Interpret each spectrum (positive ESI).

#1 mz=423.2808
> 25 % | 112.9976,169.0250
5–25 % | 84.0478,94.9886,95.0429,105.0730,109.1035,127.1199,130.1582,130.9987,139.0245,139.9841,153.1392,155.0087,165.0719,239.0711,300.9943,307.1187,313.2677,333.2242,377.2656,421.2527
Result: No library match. No formula scored well. By mass alone: 130.1582 C8H20N+. It comes off at 691 s.

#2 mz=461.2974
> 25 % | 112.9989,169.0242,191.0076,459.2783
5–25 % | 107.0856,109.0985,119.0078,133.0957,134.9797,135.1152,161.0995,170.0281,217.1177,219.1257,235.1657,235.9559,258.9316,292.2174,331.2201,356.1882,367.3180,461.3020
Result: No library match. No formula scored well. By mass alone: 133.0957 C5H13N2O2+, 107.0856 C8H11+. It comes off at 700 s.

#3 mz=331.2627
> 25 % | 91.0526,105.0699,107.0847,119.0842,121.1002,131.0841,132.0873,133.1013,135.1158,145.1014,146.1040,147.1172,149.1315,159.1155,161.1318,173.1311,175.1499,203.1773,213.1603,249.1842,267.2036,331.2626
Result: Tentatively the lipid FA 22:5 (C22H34O2, [M+H]+). (p = 0.61). It comes off at 681 s.
Annotated peaks: 105.0699: C8H9+; 107.0847: C8H11+; 119.0842: C9H11+; 121.1002: C9H13+; 131.0841: C10H11+; 133.1013: C10H13+; 135.1158: C10H15+; 145.1014: C11H13+; 147.1172: C11H15+; 149.1315: C11H17+; 159.1155: C12H15+; 161.1318: C12H17+; 173.1311: C13H17+; 249.1842: C16H25O2+ loss of C6H10; 331.2626: C22H35O2+ (precursor)

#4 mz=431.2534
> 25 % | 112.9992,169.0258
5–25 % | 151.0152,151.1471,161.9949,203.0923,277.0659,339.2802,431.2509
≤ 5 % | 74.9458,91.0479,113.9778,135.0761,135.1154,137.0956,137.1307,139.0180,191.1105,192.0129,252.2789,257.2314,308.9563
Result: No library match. Formula candidates: C22H40O6P+, score 0.11. By mass alone: 151.1471 C11H19+. It comes off at 680 s.

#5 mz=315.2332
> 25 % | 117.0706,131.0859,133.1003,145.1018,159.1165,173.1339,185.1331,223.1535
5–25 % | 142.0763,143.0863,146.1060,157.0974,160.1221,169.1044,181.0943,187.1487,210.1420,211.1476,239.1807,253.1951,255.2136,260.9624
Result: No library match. Formula candidates: C21H31O2+, score 0.22. By mass alone: 159.1165 C12H15+, 131.0859 C10H11+, 117.0706 C9H9+. It comes off at 688 s.

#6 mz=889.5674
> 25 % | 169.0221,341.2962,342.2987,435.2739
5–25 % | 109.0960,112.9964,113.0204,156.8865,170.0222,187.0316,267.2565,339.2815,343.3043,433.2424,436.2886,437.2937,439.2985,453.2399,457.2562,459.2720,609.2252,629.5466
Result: Best ion formula, uncertain: C45H85NaO13P+. What was isolated is the M+2 isotope of that ion. It comes off at 727 s.

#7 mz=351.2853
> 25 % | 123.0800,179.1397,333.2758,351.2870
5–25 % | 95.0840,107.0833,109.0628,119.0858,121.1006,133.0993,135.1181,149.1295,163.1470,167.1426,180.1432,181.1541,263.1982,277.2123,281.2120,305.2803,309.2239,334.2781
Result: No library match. No formula scored well. Precursor loses CH2O2 to 305.2803. By mass alone: 121.1006 C9H13+, 119.0858 C9H11+. It comes off at 729 s.

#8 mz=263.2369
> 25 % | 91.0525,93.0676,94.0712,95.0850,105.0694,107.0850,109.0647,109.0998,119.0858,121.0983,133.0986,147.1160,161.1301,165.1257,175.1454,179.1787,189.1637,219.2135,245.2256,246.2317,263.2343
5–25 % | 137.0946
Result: The ion is C18H31O+. This ion alone may not settle the call. Much of the strong signal is not assigned to this ion. It comes off at 675 s.

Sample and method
Species: Homo sapiens
Mass spectrometer: maXis
Preparation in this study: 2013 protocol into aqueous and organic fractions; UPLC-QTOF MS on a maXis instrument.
Method: aqueous extract, maXis
Material: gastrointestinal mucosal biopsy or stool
Dataset: Human dataset
Keywords: Human, Gastrointestinal tract
